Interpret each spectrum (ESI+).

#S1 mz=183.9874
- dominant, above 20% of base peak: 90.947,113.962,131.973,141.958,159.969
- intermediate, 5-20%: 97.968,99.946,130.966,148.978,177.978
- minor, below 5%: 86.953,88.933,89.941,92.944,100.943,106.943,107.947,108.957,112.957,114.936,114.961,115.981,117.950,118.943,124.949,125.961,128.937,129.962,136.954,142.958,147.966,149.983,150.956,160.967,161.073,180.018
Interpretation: Likely inorganic or metal-containing ion. tR 767 s.

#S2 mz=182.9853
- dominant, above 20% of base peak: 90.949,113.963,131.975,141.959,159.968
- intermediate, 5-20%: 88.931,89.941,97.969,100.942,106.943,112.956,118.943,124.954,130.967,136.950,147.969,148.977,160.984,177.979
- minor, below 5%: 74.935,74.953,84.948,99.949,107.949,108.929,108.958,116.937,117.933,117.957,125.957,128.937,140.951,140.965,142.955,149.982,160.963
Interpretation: Likely inorganic or metal-containing ion. tR 767 s.

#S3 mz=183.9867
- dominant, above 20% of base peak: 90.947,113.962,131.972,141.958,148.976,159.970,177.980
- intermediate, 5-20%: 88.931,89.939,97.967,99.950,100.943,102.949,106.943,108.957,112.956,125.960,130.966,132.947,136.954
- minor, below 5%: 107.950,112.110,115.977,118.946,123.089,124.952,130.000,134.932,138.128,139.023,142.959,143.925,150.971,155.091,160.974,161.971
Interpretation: Likely inorganic or metal-containing ion. tR 769 s.

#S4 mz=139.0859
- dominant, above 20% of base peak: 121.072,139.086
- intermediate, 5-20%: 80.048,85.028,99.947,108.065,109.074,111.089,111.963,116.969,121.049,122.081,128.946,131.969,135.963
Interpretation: Ion formula probably C7H11N2O+. This scan alone may not settle the call. tR 771 s.

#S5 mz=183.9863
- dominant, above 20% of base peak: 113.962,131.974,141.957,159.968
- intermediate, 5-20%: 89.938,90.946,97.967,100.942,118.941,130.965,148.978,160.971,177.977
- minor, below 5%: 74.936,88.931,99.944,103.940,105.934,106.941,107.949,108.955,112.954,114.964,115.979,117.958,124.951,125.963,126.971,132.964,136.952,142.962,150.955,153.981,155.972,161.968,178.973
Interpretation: Likely inorganic or metal-containing ion. tR 771 s.

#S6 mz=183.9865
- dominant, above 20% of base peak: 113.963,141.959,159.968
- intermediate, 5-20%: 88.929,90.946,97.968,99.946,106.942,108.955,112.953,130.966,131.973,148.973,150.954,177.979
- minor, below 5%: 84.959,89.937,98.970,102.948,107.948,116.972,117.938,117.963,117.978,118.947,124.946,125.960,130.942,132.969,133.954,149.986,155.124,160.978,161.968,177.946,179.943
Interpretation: Likely inorganic or metal-containing ion. tR 773 s.

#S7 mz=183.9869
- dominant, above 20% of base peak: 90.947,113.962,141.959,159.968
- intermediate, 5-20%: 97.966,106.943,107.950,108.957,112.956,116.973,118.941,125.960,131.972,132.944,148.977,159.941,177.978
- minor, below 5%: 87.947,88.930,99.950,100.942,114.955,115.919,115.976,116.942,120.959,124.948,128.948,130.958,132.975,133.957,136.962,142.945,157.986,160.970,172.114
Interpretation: Likely inorganic or metal-containing ion. tR 770 s.

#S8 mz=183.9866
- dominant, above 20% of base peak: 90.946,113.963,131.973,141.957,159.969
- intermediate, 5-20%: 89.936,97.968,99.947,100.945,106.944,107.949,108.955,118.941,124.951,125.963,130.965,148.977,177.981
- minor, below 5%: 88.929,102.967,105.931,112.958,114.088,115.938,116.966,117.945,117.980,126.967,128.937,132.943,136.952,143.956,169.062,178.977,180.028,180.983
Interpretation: Likely inorganic or metal-containing ion. tR 773 s.

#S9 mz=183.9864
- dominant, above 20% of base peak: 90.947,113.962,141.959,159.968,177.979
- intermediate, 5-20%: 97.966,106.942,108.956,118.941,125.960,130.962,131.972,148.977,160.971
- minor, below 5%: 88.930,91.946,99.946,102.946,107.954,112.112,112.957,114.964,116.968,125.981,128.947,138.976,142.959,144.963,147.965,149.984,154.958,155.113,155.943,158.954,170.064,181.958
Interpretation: Likely inorganic or metal-containing ion. tR 772 s.

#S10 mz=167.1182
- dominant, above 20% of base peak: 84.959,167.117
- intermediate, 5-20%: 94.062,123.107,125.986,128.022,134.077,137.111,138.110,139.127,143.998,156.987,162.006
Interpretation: Ion formula probably C9H15N2O+. This scan alone may not settle the call. Some main peaks are unassigned, so the spectrum may be mixed. tR 776 s.

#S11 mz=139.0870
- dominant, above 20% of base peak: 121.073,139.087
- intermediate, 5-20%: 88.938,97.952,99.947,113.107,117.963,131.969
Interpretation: Composition C7H11N2O+; not identified further. This scan alone may not settle the call. tR 780 s.

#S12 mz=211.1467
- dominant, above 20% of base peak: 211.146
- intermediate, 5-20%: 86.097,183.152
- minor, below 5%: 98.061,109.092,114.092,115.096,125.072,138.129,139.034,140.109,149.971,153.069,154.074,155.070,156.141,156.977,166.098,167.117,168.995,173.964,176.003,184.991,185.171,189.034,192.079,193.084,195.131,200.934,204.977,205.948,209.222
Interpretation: Losses from the precursor: CO to 183.152. By mass alone: 138.129 C9H16N+, 125.072 C6H9N2O+, 114.092 C6H12NO+. tR 780 s.

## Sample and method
Source: Escherichia coli
MS platform: maXis 4G
Sample: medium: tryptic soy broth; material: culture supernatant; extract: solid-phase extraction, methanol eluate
Study: AMG Bloom Attack
